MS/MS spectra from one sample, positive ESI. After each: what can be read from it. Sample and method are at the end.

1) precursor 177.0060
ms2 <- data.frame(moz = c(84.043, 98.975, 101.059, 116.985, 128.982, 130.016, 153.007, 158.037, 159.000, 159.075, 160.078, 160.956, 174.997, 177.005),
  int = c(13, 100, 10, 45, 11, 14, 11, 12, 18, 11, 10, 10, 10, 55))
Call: Likely inorganic or metal-containing ion. A better scan would help confirm this. Elutes at 168 s.

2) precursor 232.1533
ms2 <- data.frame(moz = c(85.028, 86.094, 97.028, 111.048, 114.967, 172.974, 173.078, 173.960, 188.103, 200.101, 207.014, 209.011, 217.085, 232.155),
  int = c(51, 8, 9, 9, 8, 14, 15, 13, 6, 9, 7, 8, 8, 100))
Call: Tentative composition C11H22NO4+. A better scan would help confirm this. Elutes at 168 s.

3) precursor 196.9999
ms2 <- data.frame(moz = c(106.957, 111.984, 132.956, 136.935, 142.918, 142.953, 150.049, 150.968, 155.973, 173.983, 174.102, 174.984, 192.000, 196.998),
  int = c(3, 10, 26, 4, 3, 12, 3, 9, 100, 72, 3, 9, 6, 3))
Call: Likely inorganic or metal-containing ion. Elutes at 169 s.

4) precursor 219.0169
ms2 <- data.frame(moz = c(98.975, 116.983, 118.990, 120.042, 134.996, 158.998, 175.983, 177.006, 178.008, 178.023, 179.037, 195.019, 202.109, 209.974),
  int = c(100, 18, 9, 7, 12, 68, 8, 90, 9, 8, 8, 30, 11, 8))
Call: Likely metal adduct ion. Elutes at 170 s.

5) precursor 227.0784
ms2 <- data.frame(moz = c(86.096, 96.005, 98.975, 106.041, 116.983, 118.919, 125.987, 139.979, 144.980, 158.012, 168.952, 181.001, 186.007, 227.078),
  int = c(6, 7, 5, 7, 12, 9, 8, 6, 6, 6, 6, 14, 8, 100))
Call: The ion is C11H12N2NaO2+. Another ion of the same compound would help confirm this. Elutes at 170 s.

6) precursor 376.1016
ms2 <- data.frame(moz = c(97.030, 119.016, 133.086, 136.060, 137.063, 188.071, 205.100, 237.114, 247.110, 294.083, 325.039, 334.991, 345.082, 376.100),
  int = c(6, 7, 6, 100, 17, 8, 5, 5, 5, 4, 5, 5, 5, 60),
  label = c(NA, NA, "C6H13O3+", NA, NA, NA, NA, NA, NA, NA, NA, NA, NA, "precursor"))
Call: Likely formula C12H18N5O7P ([M+H]+, ion C12H19N5O7P+). A better scan would help confirm this. Elutes at 170 s.
Candidates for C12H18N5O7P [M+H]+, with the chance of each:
  CCOP(=O)(O)OCC1OC(n2cnc3c(N)ncnc32)C(O)C1O 21%
  something else 79%

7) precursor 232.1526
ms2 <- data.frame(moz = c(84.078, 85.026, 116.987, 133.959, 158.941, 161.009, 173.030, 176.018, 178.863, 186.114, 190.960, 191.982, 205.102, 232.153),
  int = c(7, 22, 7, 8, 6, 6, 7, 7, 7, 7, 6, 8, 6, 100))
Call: Tentative composition C11H22NO4+. A better scan would help confirm this. Elutes at 170 s.

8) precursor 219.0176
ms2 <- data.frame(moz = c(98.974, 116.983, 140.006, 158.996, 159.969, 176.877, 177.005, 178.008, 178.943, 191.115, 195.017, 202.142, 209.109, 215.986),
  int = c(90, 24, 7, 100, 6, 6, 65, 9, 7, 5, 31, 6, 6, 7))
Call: Likely metal adduct ion. Elutes at 171 s.

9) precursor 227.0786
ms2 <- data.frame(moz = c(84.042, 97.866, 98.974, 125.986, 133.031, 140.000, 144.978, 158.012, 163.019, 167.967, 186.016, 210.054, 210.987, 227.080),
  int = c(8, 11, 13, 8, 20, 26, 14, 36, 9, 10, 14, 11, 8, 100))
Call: The ion is C11H12N2NaO2+. Another ion of the same compound would help confirm this. Elutes at 172 s.

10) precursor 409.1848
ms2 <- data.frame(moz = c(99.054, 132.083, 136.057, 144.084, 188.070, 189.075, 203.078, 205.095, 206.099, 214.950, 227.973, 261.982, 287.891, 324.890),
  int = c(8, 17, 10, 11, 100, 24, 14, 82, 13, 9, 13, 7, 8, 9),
  label = c("C4H7N2O+", NA, NA, NA, "C11H10NO2+", NA, NA, "C11H13N2O2+", NA, NA, NA, NA, NA, NA))
Call: Tentative composition C22H25N4O4+. Elutes at 173 s.

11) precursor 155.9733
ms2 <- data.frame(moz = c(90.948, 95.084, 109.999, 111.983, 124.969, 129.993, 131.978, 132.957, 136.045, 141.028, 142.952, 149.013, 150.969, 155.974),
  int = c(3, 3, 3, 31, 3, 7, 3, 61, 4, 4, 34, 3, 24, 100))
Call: Likely inorganic or metal-containing ion. Elutes at 173 s.

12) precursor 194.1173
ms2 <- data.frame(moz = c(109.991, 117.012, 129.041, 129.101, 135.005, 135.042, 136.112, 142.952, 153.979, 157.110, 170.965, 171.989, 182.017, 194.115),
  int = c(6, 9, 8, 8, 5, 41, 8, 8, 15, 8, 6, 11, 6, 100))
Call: Tentative composition C11H16NO2+. Elutes at 173 s.

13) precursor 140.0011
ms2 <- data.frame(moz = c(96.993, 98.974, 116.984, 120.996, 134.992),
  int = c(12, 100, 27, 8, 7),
  label = c(NA, "H3O4S+ loss of C2H3N", NA, NA, NA))
Call: Tentative composition C2H6NO4S+. A better scan would help confirm this. Elutes at 173 s.

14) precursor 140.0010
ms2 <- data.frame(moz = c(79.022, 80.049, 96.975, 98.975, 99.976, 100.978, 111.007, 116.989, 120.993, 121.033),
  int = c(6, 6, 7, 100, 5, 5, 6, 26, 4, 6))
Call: Likely inorganic or metal-containing ion. Elutes at 174 s.

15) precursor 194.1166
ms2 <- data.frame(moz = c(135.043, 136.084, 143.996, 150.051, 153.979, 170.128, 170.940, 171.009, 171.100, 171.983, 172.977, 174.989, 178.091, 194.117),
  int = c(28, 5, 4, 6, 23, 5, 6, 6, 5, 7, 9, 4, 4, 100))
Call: Tentative composition C11H16NO2+. A better scan would help confirm this. Elutes at 175 s.

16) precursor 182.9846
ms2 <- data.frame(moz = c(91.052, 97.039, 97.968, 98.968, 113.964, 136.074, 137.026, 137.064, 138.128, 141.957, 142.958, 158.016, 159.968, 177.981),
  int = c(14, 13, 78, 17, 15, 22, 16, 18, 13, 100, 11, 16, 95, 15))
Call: Reads as iron adduct ion (FeC5H7N2O2+). Elutes at 175 s.

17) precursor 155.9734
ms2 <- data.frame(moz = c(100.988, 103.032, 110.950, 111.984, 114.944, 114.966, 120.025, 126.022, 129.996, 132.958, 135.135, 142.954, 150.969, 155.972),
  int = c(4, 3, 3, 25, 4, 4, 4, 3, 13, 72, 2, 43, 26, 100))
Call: Likely inorganic or metal-containing ion. Elutes at 175 s.

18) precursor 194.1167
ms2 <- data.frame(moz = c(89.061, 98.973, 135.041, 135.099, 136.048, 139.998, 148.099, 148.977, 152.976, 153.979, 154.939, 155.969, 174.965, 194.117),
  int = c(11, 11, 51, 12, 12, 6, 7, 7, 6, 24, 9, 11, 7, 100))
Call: Tentative composition C11H16NO2+. A better scan would help confirm this. Much of the strong signal is not assigned to this ion. Elutes at 175 s.

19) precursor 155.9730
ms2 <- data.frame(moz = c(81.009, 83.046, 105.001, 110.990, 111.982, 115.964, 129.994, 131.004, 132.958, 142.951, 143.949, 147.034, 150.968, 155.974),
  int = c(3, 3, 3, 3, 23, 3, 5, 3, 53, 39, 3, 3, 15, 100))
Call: Likely inorganic or metal-containing ion. Elutes at 176 s.

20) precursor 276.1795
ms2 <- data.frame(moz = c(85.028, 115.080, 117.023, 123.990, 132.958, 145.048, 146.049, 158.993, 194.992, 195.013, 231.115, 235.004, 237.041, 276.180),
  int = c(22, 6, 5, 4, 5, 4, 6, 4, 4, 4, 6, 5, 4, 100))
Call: Tentative composition C13H26NO5+. A better scan would help confirm this. Elutes at 177 s.

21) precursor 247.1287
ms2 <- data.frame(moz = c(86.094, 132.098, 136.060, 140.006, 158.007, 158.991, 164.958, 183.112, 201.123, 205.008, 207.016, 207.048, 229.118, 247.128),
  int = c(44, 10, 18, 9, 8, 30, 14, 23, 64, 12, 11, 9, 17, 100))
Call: Tentative composition C10H19N2O5+. Elutes at 177 s.

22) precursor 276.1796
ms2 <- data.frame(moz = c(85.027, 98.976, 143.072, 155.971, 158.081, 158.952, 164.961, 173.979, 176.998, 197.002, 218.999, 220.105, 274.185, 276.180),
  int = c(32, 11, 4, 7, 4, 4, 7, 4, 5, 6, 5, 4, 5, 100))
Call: Tentative composition C13H26NO5+. A better scan would help confirm this. Elutes at 178 s.

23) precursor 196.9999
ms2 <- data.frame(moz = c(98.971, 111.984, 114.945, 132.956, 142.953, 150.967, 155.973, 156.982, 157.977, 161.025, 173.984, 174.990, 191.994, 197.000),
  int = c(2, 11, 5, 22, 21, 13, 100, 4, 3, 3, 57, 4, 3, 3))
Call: Likely inorganic or metal-containing ion. Elutes at 179 s.

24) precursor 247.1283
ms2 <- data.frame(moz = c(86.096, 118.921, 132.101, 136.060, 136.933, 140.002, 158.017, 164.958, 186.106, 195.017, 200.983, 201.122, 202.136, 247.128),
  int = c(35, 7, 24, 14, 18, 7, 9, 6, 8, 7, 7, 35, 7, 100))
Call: Tentative composition C10H19N2O5+. Elutes at 179 s.

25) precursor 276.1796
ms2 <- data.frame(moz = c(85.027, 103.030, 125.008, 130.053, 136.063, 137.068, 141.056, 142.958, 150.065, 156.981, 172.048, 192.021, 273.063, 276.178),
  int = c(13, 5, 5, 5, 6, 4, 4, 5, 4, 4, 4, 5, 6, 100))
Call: Tentative composition C13H26NO5+. A better scan would help confirm this. Elutes at 179 s.

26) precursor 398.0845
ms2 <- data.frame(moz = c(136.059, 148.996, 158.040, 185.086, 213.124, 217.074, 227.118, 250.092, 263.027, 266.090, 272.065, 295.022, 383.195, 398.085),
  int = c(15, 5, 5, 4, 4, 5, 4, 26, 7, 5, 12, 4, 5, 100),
  label = c(NA, NA, NA, NA, NA, NA, NA, NA, NA, NA, NA, "C10H8N4O5P+", NA, "precursor"))
Call: Tentative composition C12H18N5NaO7P+. A better scan would help confirm this. Elutes at 179 s.
Candidates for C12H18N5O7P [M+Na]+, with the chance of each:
  CCOP(=O)(O)OCC1OC(n2cnc3c(N)ncnc32)C(O)C1O 27%
  COP(=O)(OC)OCC1OC(n2cnc3c(N)ncnc32)C(O)C1O 13%
  Nc1ncnc2c1ncn2C1OC(COCCP(=O)(O)O)C(O)C1O 4%
  CCOC1C(O)C(COP(=O)(O)O)OC1n1cnc2c(N)ncnc21 3%
  something else 53%

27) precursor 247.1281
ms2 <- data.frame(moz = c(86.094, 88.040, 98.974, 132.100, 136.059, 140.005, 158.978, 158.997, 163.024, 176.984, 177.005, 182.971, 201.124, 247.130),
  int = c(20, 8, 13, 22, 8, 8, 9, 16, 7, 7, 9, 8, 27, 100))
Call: Tentative composition C10H19N2O5+. Elutes at 180 s.

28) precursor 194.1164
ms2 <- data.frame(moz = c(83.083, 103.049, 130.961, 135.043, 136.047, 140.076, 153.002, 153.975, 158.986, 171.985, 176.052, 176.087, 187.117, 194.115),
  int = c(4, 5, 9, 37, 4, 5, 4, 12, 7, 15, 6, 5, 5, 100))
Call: Tentative composition C11H16NO2+. A better scan would help confirm this. Elutes at 180 s.

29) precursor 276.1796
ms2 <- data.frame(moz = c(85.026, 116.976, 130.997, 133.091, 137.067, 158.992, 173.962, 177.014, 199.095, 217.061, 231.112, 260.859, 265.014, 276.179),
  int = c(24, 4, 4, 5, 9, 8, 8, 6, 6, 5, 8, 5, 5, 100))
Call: The ion is C13H26NO5+. A better scan would help confirm this. Elutes at 180 s.

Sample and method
Species: Mus musculus
Acquired on: maXis
Sample metadata: health: autism spectrum disorder model
Dataset: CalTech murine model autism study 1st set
